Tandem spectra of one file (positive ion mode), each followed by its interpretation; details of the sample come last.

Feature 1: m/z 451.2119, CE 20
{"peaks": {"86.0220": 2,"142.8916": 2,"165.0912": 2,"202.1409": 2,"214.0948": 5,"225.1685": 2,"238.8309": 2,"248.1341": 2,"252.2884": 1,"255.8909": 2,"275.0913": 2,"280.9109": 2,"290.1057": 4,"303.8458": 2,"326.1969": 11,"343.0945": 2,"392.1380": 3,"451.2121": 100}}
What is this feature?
Mass differences fit C3H9N to 392.1380. Small ions: 165.0912 C10H13O2+.

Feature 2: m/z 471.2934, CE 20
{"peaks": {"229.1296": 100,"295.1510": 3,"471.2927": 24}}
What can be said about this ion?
Unassigned.

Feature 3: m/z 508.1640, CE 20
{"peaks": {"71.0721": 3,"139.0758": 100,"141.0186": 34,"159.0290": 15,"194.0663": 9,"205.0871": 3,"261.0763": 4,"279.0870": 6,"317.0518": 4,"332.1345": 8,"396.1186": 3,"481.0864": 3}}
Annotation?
Small ions: 159.0290 C6H7O5+, 141.0186 C6H5O4+, 139.0758 C8H11O2+.

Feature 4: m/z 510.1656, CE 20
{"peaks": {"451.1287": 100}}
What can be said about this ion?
Best ion formula, uncertain: C20H30NO14+. The selected precursor is its M+2 isotope peak.

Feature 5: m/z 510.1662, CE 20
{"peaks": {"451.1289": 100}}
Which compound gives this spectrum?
Unknown.

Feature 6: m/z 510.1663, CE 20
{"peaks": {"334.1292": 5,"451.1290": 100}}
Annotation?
Candidate ion formulas, none certain: C29H24N3O6+ 0.45.

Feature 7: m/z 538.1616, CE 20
{"peaks": {"84.9505": 4,"106.0042": [4, "C4N3O+"],"114.0662": [6, "C4H8N3O+"],"121.8450": 2,"122.9277": 4,"172.1112": 4,"241.0730": 5,"255.0848": [4, "C16H15OS+"],"304.1394": [3, "C13H22NO7+"],"362.0904": [9, "C14H20NO8S+"],"392.9250": 4,"404.1033": [35, "C17H18N5O5S+"],"408.7973": 4,"462.3116": 4,"511.1145": 4,"538.1606": [100, "C22H28N5O9S+ (precursor)"]}}
Identity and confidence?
Likely formula C22H27N5O9S ([M+H]+, ion C22H28N5O9S+). A better scan would help confirm this.
Ranked candidates for C22H27N5O9S [M+H]+: CC(=O)NC(CSCc1cc2c(cc1C)nc1c(=O)[nH]c(=O)nc-1n2CC(O)C(O)C(O)CO)C(=O)O (in silico) (10%) | not listed (90%)

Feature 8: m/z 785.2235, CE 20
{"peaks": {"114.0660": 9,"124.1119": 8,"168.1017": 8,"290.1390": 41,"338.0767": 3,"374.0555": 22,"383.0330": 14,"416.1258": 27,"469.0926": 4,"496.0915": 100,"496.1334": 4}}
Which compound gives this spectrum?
Small ions: 124.1119 C8H14N+, 114.0660 C4H8N3O+.

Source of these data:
Study organism: Homo sapiens
Title: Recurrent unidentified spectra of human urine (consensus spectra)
